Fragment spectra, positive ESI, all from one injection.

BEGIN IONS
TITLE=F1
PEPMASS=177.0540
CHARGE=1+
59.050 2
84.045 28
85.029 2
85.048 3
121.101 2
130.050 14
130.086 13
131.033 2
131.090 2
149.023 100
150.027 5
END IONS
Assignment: Likely Monoethyl phthalate, CCOC(=O)c1ccccc1C(=O)O (C10H10O4, [M+H-H2O]+). A better scan would help confirm this. RT = 1.6 min.
Possible structures for C10H10O4 [M+H-H2O]+ (probability): 0.71 Monoethyl phthalate, CCOC(=O)c1ccccc1C(=O)O | 0.29 not listed
Peak formulas, by exact mass: 149.023 = C8H5O3+ (C2H4 lost)

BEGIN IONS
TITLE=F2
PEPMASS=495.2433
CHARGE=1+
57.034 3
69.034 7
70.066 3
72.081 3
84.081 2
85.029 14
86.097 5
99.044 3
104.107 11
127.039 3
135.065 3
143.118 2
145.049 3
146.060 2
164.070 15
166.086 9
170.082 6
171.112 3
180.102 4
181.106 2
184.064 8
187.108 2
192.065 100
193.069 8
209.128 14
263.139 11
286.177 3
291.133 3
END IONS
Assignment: [M+H]+ of C23H34N4O8; best candidate, uncertain: Ustiloxin D, CCC1(C)Oc2cc(ccc2O)C(O)C(NC)C(O)=NC(C(C)C)C(O)=NC1C(=O)NCC(=O)O. RT = 1.6 min.
Possible structures for C23H34N4O8 [M+H]+ (probability): 0.67 Ustiloxin D, CCC1(C)Oc2cc(ccc2O)C(O)C(NC)C(O)=NC(C(C)C)C(O)=NC1C(=O)NCC(=O)O | 0.33 not listed
Peak formulas, by exact mass: 69.034 = C4H5O+ | 85.029 = C4H5O2+ | 86.097 = C5H12N+ | 104.107 = C5H14NO+ | 164.070 = C9H10NO2+ | 166.086 = C9H12NO2+ | 170.082 = C8H12NO3+ | 192.065 = C10H10NO3+ | 209.128 = C11H17N2O2+ | 263.139 = C14H19N2O3+

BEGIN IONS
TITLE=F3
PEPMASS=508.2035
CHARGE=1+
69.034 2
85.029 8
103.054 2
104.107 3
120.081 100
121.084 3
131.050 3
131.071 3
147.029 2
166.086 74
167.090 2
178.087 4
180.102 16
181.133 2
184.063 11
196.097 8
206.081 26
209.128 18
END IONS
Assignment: Small ions: 120.081 C8H10N+, 85.029 C4H5O2+. Formula: undetermined. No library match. RT = 1.6 min

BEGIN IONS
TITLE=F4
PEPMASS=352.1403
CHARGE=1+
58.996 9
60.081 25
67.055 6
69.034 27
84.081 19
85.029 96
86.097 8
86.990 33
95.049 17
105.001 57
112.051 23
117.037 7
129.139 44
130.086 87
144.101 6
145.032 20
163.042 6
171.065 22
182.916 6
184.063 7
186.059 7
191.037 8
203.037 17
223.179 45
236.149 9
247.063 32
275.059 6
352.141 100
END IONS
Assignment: Small ions: 129.139 C7H17N2+, 95.049 C6H7O+, 86.097 C5H12N+, 85.029 C4H5O2+, 84.081 C5H10N+, 69.034 C4H5O+, 67.055 C5H7+, 60.081 C3H10N+. Ranked ion formulas (unconfirmed): C14H26NO7S+, score 0.11. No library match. RT = 1.6 min

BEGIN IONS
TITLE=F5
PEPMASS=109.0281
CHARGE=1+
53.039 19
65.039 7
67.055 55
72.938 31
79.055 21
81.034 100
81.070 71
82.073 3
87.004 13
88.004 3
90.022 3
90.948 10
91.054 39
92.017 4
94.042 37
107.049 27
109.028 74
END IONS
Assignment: Ion formula C6H5O2+; adduct and structure open. RT = 1.7 min

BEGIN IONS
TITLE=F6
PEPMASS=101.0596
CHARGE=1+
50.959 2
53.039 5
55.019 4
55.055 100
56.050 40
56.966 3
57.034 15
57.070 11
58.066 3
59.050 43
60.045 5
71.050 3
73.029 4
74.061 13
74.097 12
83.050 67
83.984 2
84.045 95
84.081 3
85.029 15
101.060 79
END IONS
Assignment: [M+H]+ of C5H8O2; best candidate, uncertain: 5-valerolactone, O=C1CCCCO1. RT = 1.7 min.
Possible structures for C5H8O2 [M+H]+ (probability): 0.54 5-valerolactone, O=C1CCCCO1 | 0.06 Gamma-Valerolactone, CC1CCC(=O)O1 | 0.04 4-pentenoic acid, C=CCCC(=O)O | 0.36 not listed
Peak formulas, by exact mass: 53.039 = C4H5+ (CH4O2 lost) | 55.055 = C4H7+ (CH2O2 lost) | 57.034 = C3H5O+ (C2H4O lost) | 57.070 = C4H9+ (CO2 lost) | 59.050 = C3H7O+ (C2H2O lost) | 83.050 = C5H7O+ (H2O lost) | 85.029 = C4H5O2+ (CH4 lost) | 101.060 = C5H9O2+ (precursor)

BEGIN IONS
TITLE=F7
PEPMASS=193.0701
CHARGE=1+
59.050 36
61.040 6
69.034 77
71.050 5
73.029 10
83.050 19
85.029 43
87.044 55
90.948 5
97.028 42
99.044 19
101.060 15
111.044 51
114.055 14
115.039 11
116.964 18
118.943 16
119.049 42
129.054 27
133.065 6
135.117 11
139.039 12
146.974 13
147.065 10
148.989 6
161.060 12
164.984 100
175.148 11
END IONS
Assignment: Likely formula C7H12O6 ([M+H]+, ion C7H13O6+). RT = 1.7 min.
Peak formulas, by exact mass: 59.050 = C3H7O+ | 69.034 = C4H5O+ | 71.050 = C4H7O+ | 73.029 = C3H5O2+ | 83.050 = C5H7O+ | 85.029 = C4H5O2+ | 87.044 = C4H7O2+ | 97.028 = C5H5O2+ (C2H8O4 lost) | 99.044 = C5H7O2+ (C2H6O4 lost) | 101.060 = C5H9O2+ (C2H4O4 lost) | 111.044 = C6H7O2+ (CH6O4 lost) | 115.039 = C5H7O3+ (C2H6O3 lost) | 129.054 = C6H9O3+ (CH2O2 + H2O lost) | 139.039 = C7H7O3+ (3 H2O lost) | 147.065 = C6H11O4+ (CH2O2 lost)

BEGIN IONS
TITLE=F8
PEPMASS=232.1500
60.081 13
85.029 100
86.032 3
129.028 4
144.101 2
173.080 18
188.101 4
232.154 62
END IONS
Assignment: Small ions: 60.081 C3H10N+. Formula: undetermined. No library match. RT = 1.8 min

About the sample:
The study covers: Bacteria, Fungi
Acquired on: Q Exactive Plus
Setting: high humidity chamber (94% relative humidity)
Material: building material coupon swab
Title: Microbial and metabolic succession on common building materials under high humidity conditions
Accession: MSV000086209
